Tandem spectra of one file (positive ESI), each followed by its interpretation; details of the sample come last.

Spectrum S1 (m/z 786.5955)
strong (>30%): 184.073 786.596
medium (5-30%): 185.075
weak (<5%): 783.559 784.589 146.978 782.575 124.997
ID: The ion is C44H85NO8P+. This scan alone may not settle the call. Eluted at 683 s.

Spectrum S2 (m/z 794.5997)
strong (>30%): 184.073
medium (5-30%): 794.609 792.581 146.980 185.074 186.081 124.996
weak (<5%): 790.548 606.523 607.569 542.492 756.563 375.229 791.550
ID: Likely formula C46H84NO7P ([M+H]+, ion C46H85NO7P+). Eluted at 693 s.

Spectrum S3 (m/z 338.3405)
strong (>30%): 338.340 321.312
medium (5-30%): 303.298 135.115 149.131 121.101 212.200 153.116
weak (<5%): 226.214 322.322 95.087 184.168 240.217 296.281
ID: Tentatively the lipid FA 22:1 amide (C22H43NO, [M+H]+). Eluted at 796 s.
Peak assignments: m/z 338.340 C22H44NO+ (precursor) | m/z 321.312 C22H41O+ loss of NH3 | m/z 226.214 C14H28NO+ | m/z 212.200 C13H26NO+ | m/z 184.168 C11H22NO+ | m/z 149.131 C11H17+ | m/z 135.115 C10H15+ | m/z 121.101 C9H13+ | m/z 95.087 C7H11+

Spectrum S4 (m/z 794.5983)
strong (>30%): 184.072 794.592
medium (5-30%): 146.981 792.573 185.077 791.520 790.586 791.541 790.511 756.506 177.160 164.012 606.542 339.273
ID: Ion formula probably C46H85NO7P+. Eluted at 724 s.

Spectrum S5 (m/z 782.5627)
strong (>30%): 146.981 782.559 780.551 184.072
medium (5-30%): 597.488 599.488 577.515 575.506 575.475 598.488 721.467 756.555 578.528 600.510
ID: Likely the lipid PC 34:1 (C42H82NO8P, [M+Na]+). Eluted at 737 s.
Peak assignments: m/z 782.559 C42H82NNaO8P+ (precursor) | m/z 146.981 C2H5NaO4P+

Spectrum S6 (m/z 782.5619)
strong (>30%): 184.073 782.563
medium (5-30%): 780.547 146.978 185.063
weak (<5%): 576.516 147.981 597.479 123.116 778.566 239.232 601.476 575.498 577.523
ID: Ion formula probably C44H81NO8P+. Eluted at 831 s.
Peak assignments: m/z 782.563 C44H81NO8P+ (precursor) | m/z 123.116 C9H15+

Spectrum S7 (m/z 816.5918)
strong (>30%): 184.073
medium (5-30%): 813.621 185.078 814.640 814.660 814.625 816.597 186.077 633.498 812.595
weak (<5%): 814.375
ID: Ion formula probably C46H84NNaO7P+. This ion alone may not settle the call. Eluted at 692 s.

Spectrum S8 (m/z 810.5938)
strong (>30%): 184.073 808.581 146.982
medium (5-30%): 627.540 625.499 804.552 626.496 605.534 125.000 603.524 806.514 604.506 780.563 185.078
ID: Likely the lipid PC 38:4 (C46H84NO8P, [M+H]+). Eluted at 749 s.
Peak assignments: m/z 146.982 C4H4O4P+ | m/z 125.000 C2H6O4P+

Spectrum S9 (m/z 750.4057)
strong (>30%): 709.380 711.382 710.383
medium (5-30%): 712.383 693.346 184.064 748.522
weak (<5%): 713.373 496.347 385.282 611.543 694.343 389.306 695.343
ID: Tentative formulas, best first: C39H60NO13+ 0.15. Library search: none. Eluted at 857 s.

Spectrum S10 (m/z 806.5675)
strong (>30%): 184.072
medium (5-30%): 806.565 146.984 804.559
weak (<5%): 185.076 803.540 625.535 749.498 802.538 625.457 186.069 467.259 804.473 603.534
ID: Likely formula C46H80NO8P ([M+H]+, ion C46H81NO8P+). Eluted at 666 s.
Peak assignments: m/z 146.984 C4H4O4P+

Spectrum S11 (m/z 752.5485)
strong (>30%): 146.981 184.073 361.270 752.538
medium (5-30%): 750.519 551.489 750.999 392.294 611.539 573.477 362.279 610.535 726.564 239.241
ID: Ion formula probably C43H79NO7P+. This scan alone may not settle the call. Eluted at 728 s.
Peak assignments: m/z 611.539 C41H71O3+ | m/z 362.279 C19H41NO3P+ | m/z 361.270 C23H37O3+

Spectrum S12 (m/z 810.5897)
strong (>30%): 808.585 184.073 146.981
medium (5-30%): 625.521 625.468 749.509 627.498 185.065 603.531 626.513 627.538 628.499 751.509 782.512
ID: Ion formula probably C46H85NO8P+. This scan alone may not settle the call. Eluted at 745 s.

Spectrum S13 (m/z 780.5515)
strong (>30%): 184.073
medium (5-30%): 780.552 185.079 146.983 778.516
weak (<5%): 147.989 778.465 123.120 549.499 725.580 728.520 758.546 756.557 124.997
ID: Likely formula C44H78NO8P ([M+H]+, ion C44H79NO8P+). Likely class: Glycerophospholipids. Eluted at 666 s.
Peak assignments: m/z 780.552 C44H79NO8P+ (precursor) | m/z 728.520 C40H75NO8P+ loss of C4H4 | m/z 146.983 C4H4O4P+

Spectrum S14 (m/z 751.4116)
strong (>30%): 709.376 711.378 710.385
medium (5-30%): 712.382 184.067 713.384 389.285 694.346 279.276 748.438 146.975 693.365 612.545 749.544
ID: No confident formula. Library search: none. Eluted at 853 s.

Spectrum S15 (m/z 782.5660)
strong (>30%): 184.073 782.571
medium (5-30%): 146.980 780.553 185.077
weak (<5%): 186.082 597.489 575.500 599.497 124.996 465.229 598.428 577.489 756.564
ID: Ion formula probably C44H81NO8P+. Eluted at 799 s.

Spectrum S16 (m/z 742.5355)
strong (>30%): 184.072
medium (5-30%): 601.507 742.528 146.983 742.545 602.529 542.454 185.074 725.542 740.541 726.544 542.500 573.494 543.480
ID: Likely formula C41H76NO8P ([M+H]+, ion C41H77NO8P+). This scan alone may not settle the call. Eluted at 685 s.
Peak assignments: m/z 742.528 C41H77NO8P+ (precursor) | m/z 543.480 C36H63O3+ | m/z 542.454 C35H60NO3+ | m/z 146.983 C4H4O4P+

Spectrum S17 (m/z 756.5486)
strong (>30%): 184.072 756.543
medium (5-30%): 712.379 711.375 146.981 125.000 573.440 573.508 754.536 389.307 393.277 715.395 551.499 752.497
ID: Likely the lipid PC 34:3 (C42H78NO8P, [M+H]+). Eluted at 862 s.
Peak assignments: m/z 125.000 C2H6O4P+

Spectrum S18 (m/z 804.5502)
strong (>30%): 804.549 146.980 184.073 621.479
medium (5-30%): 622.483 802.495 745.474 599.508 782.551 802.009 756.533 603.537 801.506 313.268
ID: Ion formula probably C46H79NO8P+. Eluted at 745 s.
Peak assignments: m/z 804.549 C46H79NO8P+ (precursor) | m/z 745.474 C43H70O8P+ loss of C3H9N | m/z 603.537 C39H71O4+ | m/z 599.508 C39H67O4+

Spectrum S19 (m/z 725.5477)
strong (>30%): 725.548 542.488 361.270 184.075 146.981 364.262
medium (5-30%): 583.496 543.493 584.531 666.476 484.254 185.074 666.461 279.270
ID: Precursor loses C3H9N to 666.476, C2H8NO4P to 584.531. No confident formula. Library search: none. Eluted at 687 s.

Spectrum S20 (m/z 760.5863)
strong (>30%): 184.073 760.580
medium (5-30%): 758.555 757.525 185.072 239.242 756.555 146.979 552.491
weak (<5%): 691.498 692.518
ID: Likely formula C42H82NO8P ([M+H]+, ion C42H83NO8P+). Eluted at 867 s.
Peak assignments: m/z 760.580 C42H83NO8P+ (precursor) | m/z 692.518 C37H75NO8P+ loss of C5H8

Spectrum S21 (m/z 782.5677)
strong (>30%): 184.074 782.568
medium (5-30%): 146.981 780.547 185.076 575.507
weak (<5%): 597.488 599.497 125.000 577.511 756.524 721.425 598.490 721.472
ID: Ion formula probably C44H81NO8P+. Eluted at 768 s.
Peak assignments: m/z 782.568 C44H81NO8P+ (precursor) | m/z 575.507 C37H67O4+

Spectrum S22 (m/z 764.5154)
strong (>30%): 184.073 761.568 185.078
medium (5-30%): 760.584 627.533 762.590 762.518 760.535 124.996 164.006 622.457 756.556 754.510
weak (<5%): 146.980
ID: Ion formula probably C43H75NO8P+. This scan alone may not settle the call. Eluted at 761 s.

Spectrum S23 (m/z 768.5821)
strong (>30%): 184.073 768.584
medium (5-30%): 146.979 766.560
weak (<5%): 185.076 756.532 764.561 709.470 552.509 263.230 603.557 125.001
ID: Ion formula probably C44H83NO7P+. This scan alone may not settle the call. Eluted at 693 s.

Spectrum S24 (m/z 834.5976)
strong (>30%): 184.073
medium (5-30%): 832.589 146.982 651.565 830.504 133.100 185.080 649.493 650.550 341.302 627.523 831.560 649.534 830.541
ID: Likely formula C48H84NO8P ([M+H]+, ion C48H85NO8P+). Eluted at 701 s.
Peak assignments: m/z 649.493 C39H70O5P+ | m/z 341.302 C21H41O3+ | m/z 185.080 C9H13O4+ | m/z 146.982 C4H4O4P+ | m/z 133.100 C10H13+

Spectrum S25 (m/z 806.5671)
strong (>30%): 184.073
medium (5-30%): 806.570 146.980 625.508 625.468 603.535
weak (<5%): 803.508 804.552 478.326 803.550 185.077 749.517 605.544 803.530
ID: Likely formula C46H80NO8P ([M+H]+, ion C46H81NO8P+). Eluted at 697 s.
Peak assignments: m/z 806.570 C46H81NO8P+ (precursor) | m/z 603.535 C39H71O4+

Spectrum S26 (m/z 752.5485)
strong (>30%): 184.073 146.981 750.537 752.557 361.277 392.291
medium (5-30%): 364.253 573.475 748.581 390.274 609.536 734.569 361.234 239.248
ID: Ion formula probably C43H79NO7P+. Eluted at 719 s.
Peak assignments: m/z 752.557 C43H79NO7P+ (precursor) | m/z 609.536 C38H74O3P+ | m/z 361.234 C22H33O4+

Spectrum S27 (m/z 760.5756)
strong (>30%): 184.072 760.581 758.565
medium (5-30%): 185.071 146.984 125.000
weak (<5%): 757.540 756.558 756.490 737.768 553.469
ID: Likely formula C42H82NO8P ([M+H]+, ion C42H83NO8P+). This scan alone may not settle the call. Eluted at 862 s.
Peak assignments: m/z 760.581 C42H83NO8P+ (precursor) | m/z 146.984 C4H4O4P+ | m/z 125.000 C2H6O4P+

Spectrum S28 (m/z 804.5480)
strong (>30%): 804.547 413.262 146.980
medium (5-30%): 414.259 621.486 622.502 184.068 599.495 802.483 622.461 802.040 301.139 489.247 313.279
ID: Tentatively the lipid PC O-36:5;O (C44H80NO8P, [M+Na]+). Eluted at 777 s.
Peak assignments: m/z 804.547 C44H80NNaO8P+ (precursor) | m/z 146.980 C2H5NaO4P+

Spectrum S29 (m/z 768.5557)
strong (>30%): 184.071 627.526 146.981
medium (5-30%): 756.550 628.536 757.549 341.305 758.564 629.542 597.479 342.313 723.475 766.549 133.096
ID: Likely the lipid PE 38:4 (C43H78NO8P, [M+H]+). Eluted at 754 s.
Peak assignments: m/z 342.313 C24H40N+ | m/z 341.305 C21H41O3+

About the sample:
Study organism: Mus musculus
MS platform: maXis 4G
Clinical group: diseased lung
Material: lung tissue
Data set: Subset of metabolome from diseased human lung for protocol example
